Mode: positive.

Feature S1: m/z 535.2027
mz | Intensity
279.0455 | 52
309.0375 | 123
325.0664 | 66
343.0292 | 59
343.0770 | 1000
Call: Formula candidates: C31H32N2NaO3S+ 0.14. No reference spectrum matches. tR 1.3 min.

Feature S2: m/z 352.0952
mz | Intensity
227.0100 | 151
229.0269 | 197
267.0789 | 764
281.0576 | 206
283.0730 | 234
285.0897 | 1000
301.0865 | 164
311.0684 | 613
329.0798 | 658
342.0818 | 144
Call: Likely iron adduct ion: FeC14H22N3O4+. This scan alone may not settle the call. tR 1.5 min.

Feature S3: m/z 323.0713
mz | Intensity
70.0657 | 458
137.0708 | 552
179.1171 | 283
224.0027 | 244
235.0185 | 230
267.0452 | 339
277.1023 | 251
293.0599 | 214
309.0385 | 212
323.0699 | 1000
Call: Low-mass fragments fit 137.0708 C7H9N2O+, 70.0657 C4H8N+. Often a marker: 70.0657 (proline immonium); isomers are possible. No formula scored well. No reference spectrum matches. tR 1.1 min.

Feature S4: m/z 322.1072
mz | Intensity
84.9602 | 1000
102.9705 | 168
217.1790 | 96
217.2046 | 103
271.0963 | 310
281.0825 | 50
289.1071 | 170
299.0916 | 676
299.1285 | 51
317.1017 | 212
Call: Likely calcium adduct ion: CaC13H20N3O4+. tR 1.1 min.

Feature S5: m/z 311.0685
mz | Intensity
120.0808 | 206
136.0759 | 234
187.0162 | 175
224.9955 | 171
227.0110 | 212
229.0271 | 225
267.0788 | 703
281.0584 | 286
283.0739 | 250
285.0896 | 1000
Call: Likely iron adduct ion: FeC12H19N2O4+. tR 1.6 min.

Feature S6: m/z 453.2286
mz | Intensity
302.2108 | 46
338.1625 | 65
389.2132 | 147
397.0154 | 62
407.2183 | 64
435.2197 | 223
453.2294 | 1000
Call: Precursor loses H2O to 435.2197, CH2O2 + H2O to 389.2132. Formula candidates: C25H30FN4O3+ 0.10. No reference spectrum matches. tR 1.1 min.

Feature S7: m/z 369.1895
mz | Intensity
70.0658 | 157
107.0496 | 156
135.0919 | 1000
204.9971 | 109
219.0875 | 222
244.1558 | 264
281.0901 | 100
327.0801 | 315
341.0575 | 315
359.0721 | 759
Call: Low-mass fragments fit 135.0919 C8H11N2+, 107.0496 C7H7O+, 70.0658 C4H8N+. Often a marker: 70.0658 (proline immonium); isomers are possible. No formula scored well. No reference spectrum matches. tR 1.1 min.

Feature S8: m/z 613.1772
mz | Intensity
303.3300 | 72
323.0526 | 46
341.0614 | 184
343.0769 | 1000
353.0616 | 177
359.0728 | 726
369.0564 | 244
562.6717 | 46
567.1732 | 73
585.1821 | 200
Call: Formula candidates: C28H29N4O12+ 0.50. If right, neutral C28H28N4O12, [M+H]+. Under C28H29N4O12+: assigned ions: 567.1732 C27H27N4O10+, 369.0564 C14H13N2O10+, 359.0728 C13H15N2O10+, 353.0616 C14H13N2O9+, 323.0526 C13H11N2O8+. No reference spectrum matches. tR 1.1 min.

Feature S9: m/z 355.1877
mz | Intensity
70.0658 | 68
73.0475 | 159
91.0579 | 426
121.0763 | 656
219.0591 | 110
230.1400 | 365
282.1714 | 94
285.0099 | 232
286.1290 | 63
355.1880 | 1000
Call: Low-mass fragments fit 121.0763 C7H9N2+, 70.0658 C4H8N+. No formula scored well. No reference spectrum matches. tR 0.9 min.

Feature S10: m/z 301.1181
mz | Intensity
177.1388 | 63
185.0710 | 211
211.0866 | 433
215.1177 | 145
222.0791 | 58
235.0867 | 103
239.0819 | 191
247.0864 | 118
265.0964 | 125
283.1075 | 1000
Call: [M+H]+ of C16H16N2O4; best candidate, uncertain: 3,4,5-trihydroxy-1-(9H-pyrido[3,4-b]indol-1-yl)pentan-1-one, O=C(CC(O)C(O)CO)c1nccc2c1[nH]c1ccccc12. Likely class: Harmala alkaloids. tR 1.6 min.
Structure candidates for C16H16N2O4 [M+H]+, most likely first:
- 3,4,5-trihydroxy-1-(9H-pyrido[3,4-b]indol-1-yl)pentan-1-one, O=C(CC(O)C(O)CO)c1nccc2c1[nH]c1ccccc12 62%
- 3,4,5-trihydroxy-2-(9H-pyrido[3,4-b]indol-1-yl)pentanal, O=CC(c1nccc2c1[nH]c1ccccc12)C(O)C(O)CO 3%
- not listed 35%
Peak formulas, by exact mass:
- 185.0710 C11H9N2O+
- 211.0866 C13H11N2O+
- 215.1177 C13H15N2O+
- 235.0867 C15H11N2O+
- 239.0819 C14H11N2O2+
- 247.0864 C16H11N2O+
- 283.1075 C16H15N2O3+

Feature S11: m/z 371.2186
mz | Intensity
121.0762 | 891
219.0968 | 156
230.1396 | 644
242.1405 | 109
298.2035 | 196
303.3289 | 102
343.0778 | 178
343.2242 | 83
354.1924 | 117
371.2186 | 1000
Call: Precursor loses NH3 to 354.1924. Low-mass fragments fit 121.0762 C7H9N2+. Formula candidates: C18H31N2O6+ 0.21. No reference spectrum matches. tR 1.3 min.

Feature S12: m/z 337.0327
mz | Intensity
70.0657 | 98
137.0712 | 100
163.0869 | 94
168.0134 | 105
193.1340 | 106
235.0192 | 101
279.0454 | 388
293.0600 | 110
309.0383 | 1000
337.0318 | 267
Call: Precursor loses CO to 309.0383. Low-mass fragments fit 137.0712 C7H9N2O+, 70.0657 C4H8N+. No formula scored well. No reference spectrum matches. tR 1.3 min.

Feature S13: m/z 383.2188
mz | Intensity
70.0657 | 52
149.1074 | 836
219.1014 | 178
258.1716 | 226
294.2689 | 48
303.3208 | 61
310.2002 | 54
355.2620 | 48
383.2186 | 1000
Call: Low-mass fragments fit 149.1074 C9H13N2+, 70.0657 C4H8N+. Formula candidates: C20H27N6O2+ 0.40. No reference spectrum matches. tR 1.4 min.

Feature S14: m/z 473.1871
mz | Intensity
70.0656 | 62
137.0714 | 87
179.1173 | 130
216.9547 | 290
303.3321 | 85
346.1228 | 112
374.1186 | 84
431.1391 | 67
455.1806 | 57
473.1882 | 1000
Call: Low-mass fragments fit 137.0714 C7H9N2O+, 70.0656 C4H8N+. Often a marker: 70.0656 (proline immonium); isomers are possible. No formula scored well. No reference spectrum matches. tR 1.1 min.

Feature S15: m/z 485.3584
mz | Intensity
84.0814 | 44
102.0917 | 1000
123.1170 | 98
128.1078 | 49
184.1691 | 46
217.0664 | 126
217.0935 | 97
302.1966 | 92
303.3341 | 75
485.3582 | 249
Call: [M+H]+ of C26H48N2O6; best candidate, uncertain: CC1(C)CC(OC(=O)CCC(=O)OC2CC(C)(C)N(CCO)C(C)(C)C2)CC(C)(C)N1CCO. tR 1.0 min.
Structure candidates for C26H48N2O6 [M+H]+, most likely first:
- CC1(C)CC(OC(=O)CCC(=O)OC2CC(C)(C)N(CCO)C(C)(C)C2)CC(C)(C)N1CCO 70%
- CCON1C(C)(C)CC(OC(=O)CCC(=O)OC2CC(C)(C)N(OCC)C(C)(C)C2)CC1(C)C 4%
- not listed 26%
Peak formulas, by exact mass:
- 84.0814 C5H10N+
- 102.0917 C5H12NO+
- 123.1170 C9H15+
- 128.1078 C7H14NO+
- 302.1966 C15H28NO5+
- 485.3582 C26H49N2O6+ (precursor)

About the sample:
Organism or sample type: Staphylococcus
Acquired on: Q Exactive HF
Preparation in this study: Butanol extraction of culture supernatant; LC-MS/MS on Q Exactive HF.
Study design: Butanol-extracted peptides from bacterial culture supernatants of Staphylococcus were analysed by non-targeted LC-MS/MS. The design includes heterologous expression of an antimicrobial peptide gene cluster and knockouts of individual cluster genes, plus cultures in different media.
This injection: medium: TSB
Data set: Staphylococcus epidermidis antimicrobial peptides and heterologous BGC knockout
Tags: Antimicrobial Peptides, Non-targeted Metabolomics
